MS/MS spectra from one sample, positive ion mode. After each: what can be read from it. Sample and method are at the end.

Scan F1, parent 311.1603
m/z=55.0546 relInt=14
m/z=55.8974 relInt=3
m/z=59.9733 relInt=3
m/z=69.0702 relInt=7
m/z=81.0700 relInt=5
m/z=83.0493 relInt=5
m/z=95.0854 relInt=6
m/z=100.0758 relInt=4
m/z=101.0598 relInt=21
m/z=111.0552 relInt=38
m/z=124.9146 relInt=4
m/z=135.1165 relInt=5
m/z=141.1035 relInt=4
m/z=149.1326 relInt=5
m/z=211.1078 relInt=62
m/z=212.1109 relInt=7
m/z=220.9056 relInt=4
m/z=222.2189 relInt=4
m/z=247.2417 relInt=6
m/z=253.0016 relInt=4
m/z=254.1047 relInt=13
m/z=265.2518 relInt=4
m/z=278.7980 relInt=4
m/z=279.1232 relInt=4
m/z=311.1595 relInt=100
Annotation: Ion formula probably C15H23N2O5+. Another ion of the same compound would help confirm this. It comes off at 62 s.
Peak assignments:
- 55.0546 C4H7+
- 69.0702 C5H9+
- 81.0700 C6H9+
- 83.0493 C5H7O+
- 95.0854 C7H11+
- 100.0758 C5H10NO+
- 101.0598 C5H9O2+
- 111.0552 C5H7N2O+
- 135.1165 C10H15+
- 149.1326 C11H17+
- 211.1078 C10H15N2O3+
- 311.1595 precursor

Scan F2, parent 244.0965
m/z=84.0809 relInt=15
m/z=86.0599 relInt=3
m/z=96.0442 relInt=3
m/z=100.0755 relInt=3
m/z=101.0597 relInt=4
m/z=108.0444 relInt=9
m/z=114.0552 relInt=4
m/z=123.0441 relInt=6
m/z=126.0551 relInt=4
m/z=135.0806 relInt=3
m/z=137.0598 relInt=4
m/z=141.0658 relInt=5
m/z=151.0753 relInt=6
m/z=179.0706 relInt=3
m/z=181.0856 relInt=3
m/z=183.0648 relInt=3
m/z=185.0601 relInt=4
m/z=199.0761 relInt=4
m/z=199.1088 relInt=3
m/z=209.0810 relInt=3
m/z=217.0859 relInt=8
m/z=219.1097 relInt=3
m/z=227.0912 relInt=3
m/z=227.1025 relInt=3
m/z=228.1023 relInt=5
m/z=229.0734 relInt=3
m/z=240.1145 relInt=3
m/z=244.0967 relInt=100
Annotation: Ion formula probably C14H14NO3+. It comes off at 63 s.
Peak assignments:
- 86.0599 C4H8NO+
- 96.0442 C5H6NO+
- 101.0597 C5H9O2+
- 108.0444 C6H6NO+
- 114.0552 C5H8NO2+
- 123.0441 C7H7O2+
- 126.0551 C6H8NO2+
- 135.0806 C9H11O+
- 137.0598 C8H9O2+
- 151.0753 C9H11O2+
- 179.0706 C10H11O3+
- 185.0601 C12H9O2+
- 199.0761 C13H11O2+
- 217.0859 C13H13O3+
- 229.0734 C13H11NO3+•
- 244.0967 precursor

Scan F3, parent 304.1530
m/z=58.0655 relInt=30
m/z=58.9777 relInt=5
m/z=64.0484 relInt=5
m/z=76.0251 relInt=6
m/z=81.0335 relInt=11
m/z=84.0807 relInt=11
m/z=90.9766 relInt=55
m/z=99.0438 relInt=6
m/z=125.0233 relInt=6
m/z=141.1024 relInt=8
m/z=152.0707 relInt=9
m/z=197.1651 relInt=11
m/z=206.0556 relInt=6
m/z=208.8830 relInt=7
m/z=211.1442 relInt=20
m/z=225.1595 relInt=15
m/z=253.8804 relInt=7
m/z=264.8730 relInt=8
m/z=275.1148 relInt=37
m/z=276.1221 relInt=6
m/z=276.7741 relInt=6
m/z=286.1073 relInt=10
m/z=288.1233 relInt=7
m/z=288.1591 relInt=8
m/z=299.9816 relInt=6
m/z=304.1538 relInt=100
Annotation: Mass differences fit C2H4 to 276.1221. By mass alone: 152.0707 C8H10NO2+, 141.1024 C7H13N2O+, 125.0233 C6H5O3+, 99.0438 C5H7O2+, 84.0807 C5H10N+, 81.0335 C5H5O+, 58.0655 C3H8N+. Commonly read as 84.0807 (lysine or pipecolate immonium), though other structures fit. Formula: undetermined. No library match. It comes off at 64 s.

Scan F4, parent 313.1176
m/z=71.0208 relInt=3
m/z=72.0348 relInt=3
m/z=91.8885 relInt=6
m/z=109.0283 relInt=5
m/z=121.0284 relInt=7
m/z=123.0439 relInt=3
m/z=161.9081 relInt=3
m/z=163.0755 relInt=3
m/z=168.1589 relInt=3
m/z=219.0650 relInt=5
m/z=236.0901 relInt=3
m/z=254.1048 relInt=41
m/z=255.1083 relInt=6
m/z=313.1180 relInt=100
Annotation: C17H17N2O4+; most likely C17H16N2O4 as [M+H]+. No structure assigned. A better scan would help confirm this. It comes off at 66 s.
Peak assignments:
- 109.0283 C6H5O2+
- 121.0284 C7H5O2+
- 123.0439 C7H7O2+
- 163.0755 C10H11O2+
- 219.0650 C12H11O4+
- 254.1048 C15H14N2O2+•
- 313.1180 precursor
Ranked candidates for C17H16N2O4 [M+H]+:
- COc1cc(-c2nc3ccc(C)cc3[nH]2)ccc1OCC(=O)O (0.08)
- COc1cc(-c2nc3c(C)cccc3[nH]2)ccc1OCC(=O)O (0.03)
- none of these (0.89)

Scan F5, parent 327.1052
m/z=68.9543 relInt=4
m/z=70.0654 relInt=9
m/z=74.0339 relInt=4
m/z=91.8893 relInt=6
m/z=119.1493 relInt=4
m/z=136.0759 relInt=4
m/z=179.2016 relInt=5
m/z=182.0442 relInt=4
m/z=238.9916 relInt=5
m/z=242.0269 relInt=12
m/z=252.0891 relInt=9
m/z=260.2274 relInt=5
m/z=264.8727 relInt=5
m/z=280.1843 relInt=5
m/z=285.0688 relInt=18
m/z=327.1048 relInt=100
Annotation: By mass alone: 136.0759 C8H10NO+, 70.0654 C4H8N+. Commonly read as 136.0759 (tyrosine immonium), 70.0654 (proline immonium), though other structures fit. Formula: undetermined. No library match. It comes off at 66 s.

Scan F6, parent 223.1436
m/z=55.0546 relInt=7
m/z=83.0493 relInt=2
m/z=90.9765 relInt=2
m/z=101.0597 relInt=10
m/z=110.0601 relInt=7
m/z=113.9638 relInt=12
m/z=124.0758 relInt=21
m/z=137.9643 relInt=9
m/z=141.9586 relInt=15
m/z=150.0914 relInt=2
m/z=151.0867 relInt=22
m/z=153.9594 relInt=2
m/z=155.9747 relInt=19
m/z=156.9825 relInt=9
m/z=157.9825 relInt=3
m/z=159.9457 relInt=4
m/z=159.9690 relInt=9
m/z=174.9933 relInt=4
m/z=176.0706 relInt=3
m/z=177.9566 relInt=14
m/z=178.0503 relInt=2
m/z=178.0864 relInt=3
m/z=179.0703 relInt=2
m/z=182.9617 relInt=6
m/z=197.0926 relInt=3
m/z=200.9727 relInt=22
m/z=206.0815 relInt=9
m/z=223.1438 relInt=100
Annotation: Mass differences fit C2H7N to 178.0864. By mass alone: 151.0867 C8H11N2O+, 150.0914 C9H12NO+, 124.0758 C7H10NO+, 110.0601 C6H8NO+, 101.0597 C5H9O2+, 83.0493 C5H7O+, 55.0546 C4H7+. Formula: undetermined. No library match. It comes off at 66 s.

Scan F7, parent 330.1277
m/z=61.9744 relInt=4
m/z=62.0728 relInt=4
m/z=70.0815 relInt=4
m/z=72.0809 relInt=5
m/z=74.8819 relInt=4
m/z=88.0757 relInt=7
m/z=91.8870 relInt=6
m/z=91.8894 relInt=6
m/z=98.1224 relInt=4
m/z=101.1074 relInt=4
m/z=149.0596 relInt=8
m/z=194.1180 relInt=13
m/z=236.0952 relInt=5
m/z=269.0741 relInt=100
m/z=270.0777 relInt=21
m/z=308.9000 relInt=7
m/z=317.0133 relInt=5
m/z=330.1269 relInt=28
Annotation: By mass alone: 88.0757 C4H10NO+, 72.0809 C4H10N+. Candidate ion formulas, none certain: C17H20N3O2S+ (51% of fragment height). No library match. It comes off at 68 s.

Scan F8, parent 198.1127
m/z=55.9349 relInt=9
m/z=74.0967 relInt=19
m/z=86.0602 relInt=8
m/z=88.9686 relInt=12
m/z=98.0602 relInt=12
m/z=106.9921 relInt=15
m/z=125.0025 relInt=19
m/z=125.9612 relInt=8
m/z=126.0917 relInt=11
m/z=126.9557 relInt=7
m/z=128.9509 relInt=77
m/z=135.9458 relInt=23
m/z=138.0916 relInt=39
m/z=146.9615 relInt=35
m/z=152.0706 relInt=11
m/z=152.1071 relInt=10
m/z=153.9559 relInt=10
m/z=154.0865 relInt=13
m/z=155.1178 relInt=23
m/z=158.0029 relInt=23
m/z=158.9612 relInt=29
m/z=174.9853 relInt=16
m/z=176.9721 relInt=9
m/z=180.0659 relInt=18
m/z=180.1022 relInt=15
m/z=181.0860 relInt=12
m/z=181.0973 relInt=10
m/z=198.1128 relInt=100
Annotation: Ion formula probably C10H16NO3+. Some main peaks are unassigned, so the spectrum may be mixed. It comes off at 68 s.

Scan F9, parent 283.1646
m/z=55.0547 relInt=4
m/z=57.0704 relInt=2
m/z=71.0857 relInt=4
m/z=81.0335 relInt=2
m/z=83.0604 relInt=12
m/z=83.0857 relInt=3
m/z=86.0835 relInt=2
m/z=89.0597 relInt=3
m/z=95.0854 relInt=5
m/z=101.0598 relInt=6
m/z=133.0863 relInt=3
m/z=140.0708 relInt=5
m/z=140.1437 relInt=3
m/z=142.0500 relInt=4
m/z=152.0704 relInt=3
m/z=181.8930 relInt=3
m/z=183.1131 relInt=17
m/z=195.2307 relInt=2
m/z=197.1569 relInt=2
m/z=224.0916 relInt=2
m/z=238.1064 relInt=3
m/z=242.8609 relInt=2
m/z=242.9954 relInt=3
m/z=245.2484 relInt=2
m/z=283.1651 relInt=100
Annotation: Ion formula probably C14H23N2O4+. Another ion of the same compound would help confirm this. It comes off at 68 s.
Peak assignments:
- 55.0547 C4H7+
- 57.0704 C4H9+
- 71.0857 C5H11+
- 81.0335 C5H5O+
- 83.0604 C4H7N2+
- 83.0857 C6H11+
- 95.0854 C7H11+
- 101.0598 C5H9O2+
- 140.0708 C7H10NO2+
- 140.1437 C9H18N+
- 142.0500 C6H8NO3+
- 152.0704 C8H10NO2+
- 183.1131 C9H15N2O2+
- 224.0916 C11H14NO4+
- 283.1651 precursor

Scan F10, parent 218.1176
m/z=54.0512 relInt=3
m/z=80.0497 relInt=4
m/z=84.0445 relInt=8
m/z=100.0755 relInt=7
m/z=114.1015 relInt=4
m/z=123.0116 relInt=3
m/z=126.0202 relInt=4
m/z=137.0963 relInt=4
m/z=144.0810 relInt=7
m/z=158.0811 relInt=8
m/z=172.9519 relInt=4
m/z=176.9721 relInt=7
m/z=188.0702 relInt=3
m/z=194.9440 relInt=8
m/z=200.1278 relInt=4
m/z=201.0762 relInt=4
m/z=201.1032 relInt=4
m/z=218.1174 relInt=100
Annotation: Ion formula probably C13H16NO2+. It comes off at 73 s.

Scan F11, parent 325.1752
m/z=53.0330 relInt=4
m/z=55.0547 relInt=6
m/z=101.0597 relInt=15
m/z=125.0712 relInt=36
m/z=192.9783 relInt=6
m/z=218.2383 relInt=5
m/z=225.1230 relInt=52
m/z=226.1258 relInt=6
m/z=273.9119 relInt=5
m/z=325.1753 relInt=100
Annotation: Candidate ion formulas, none certain: C16H25N2O5+ (62% of fragment height). If right, neutral C16H24N2O5, [M+H]+. Assuming C16H25N2O5+: assigned ions: 225.1230 C11H17N2O3+, 125.0712 C6H9N2O+, 101.0597 C5H9O2+, 55.0547 C4H7+. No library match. It comes off at 74 s.

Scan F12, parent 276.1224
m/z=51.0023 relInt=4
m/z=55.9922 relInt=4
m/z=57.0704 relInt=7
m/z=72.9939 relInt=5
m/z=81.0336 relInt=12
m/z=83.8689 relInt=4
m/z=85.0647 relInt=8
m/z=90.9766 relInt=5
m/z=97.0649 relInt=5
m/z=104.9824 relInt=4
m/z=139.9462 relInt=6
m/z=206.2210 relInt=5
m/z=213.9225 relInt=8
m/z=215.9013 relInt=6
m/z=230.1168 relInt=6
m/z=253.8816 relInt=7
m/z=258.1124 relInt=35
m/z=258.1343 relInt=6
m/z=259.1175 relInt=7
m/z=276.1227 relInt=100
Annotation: Ion formula probably C15H18NO4+. It comes off at 78 s.
Peak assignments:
- 57.0704 C4H9+
- 81.0336 C5H5O+
- 85.0647 C5H9O+
- 97.0649 C6H9O+
- 230.1168 C14H16NO2+
- 258.1124 C15H16NO3+
- 276.1227 precursor

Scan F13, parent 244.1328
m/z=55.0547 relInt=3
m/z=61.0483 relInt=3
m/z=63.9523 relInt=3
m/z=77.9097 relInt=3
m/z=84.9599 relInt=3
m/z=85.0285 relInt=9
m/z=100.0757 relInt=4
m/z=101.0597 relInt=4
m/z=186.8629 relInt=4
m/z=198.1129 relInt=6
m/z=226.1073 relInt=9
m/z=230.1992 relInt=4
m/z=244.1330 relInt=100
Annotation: Ion formula probably C15H18NO2+. It comes off at 78 s.

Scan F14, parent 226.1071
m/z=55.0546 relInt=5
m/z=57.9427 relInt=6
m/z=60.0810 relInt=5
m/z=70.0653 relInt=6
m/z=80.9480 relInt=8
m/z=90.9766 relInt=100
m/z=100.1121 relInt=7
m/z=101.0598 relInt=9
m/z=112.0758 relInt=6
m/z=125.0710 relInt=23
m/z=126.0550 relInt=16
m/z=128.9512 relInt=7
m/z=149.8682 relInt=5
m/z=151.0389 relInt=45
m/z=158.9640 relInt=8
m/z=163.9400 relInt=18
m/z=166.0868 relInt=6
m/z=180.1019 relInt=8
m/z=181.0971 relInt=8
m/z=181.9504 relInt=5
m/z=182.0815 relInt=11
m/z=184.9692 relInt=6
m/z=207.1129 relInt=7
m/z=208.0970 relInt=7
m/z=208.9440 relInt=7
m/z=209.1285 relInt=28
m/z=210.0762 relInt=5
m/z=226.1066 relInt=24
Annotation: Ion formula probably C11H16NO4+. Some main peaks are unassigned, so the spectrum may be mixed. It comes off at 78 s.

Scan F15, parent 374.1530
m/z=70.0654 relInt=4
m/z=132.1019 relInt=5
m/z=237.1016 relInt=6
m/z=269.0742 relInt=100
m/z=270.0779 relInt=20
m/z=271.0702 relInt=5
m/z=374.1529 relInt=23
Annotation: By mass alone: 132.1019 C6H14NO2+. Candidate ion formulas, none certain: C19H24N3O3S+ (48% of fragment height). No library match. It comes off at 79 s.

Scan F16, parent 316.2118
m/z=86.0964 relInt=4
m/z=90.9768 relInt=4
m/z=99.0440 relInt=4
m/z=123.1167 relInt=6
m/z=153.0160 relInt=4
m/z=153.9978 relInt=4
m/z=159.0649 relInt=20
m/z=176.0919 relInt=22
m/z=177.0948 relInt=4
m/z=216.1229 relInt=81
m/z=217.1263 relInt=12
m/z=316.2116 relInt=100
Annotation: [M+H]+ of C16H29NO5; best candidate, uncertain: COC(=O)CCC(=O)OCCN1C(C)(C)CC(O)CC1(C)C. It comes off at 81 s.
Peak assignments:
- 86.0964 C5H12N+
- 99.0440 C5H7O2+
- 123.1167 C9H15+
- 159.0649 C7H11O4+
- 176.0919 C7H14NO4+
- 216.1229 C10H18NO4+
- 316.2116 precursor
Ranked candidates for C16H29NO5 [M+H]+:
- COC(=O)CCC(=O)OCCN1C(C)(C)CC(O)CC1(C)C (0.62)
- C=C(CC(=O)OC)OOCCN1C(C)(C)CC(O)CC1(C)C (0.06)
- COC(=O)CCC(=O)OCCN1C(C)(C)CCC(O)C1(C)C (0.03)
- none of these (0.29)

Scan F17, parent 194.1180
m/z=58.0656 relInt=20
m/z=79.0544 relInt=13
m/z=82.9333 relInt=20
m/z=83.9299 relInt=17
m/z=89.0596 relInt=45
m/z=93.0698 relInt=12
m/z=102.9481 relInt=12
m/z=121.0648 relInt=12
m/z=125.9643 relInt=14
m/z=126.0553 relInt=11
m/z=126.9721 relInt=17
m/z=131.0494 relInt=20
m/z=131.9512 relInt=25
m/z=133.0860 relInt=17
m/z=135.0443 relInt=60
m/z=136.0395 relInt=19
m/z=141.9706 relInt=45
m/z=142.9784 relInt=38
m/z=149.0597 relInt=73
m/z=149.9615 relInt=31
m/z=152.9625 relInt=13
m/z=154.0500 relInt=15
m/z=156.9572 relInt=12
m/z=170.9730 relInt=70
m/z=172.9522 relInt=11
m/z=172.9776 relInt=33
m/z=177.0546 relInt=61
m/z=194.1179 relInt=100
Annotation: Ion formula probably C11H16NO2+. A better scan would help confirm this. Some main peaks are unassigned, so the spectrum may be mixed. It comes off at 83 s.

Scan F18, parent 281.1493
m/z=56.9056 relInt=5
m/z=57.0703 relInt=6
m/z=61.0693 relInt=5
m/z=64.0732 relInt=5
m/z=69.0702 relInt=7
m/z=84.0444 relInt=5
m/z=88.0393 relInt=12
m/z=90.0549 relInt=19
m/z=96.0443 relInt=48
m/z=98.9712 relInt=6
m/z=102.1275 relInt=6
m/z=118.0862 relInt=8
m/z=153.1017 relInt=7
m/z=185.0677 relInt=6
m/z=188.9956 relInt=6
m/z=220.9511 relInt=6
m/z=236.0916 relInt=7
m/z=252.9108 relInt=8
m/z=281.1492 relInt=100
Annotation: Likely Val-Tyr, CC(C)C(N)C(=O)NC(Cc1ccc(O)cc1)C(=O)O or a close isomer (C14H20N2O4, [M+H]+). Class: Carboxylic acids and derivatives. A better scan would help confirm this. It comes off at 83 s.
Peak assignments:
- 57.0703 C4H9+
- 69.0702 C5H9+
- 84.0444 C4H6NO+
- 88.0393 C3H6NO2+
- 90.0549 C3H8NO2+
- 96.0443 C5H6NO+
- 102.1275 C6H16N+
- 118.0862 C5H12NO2+
- 153.1017 C8H13N2O+
- 185.0677 C8H11NO4+•
- 236.0916 C12H14NO4+
- 281.1492 precursor
Ranked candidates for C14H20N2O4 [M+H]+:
- Val-Tyr, CC(C)C(N)C(=O)NC(Cc1ccc(O)cc1)C(=O)O (0.79)
- none of these (0.21)

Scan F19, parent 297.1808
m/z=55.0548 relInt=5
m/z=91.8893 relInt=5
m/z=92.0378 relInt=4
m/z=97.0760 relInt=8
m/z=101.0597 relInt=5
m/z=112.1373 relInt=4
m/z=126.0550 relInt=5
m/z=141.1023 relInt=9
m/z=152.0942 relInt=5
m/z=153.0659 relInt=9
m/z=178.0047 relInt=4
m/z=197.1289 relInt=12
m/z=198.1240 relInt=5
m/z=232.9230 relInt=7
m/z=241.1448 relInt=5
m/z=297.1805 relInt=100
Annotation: Composition C15H25N2O4+; not identified further. A better scan would help confirm this. It comes off at 84 s.
Peak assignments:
- 55.0548 C4H7+
- 92.0378 C5H4N2+•
- 97.0760 C5H9N2+
- 101.0597 C5H9O2+
- 126.0550 C6H8NO2+
- 141.1023 C7H13N2O+
- 152.0942 C8H12N2O+•
- 153.0659 C7H9N2O2+
- 197.1289 C10H17N2O2+
- 297.1805 precursor

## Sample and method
Source: Homo sapiens
MS platform: Q Exactive
Material: stool
Method: positive mode, Q Exactive
Clinical group: schizophrenia
Project: Schizophrenia and aging study
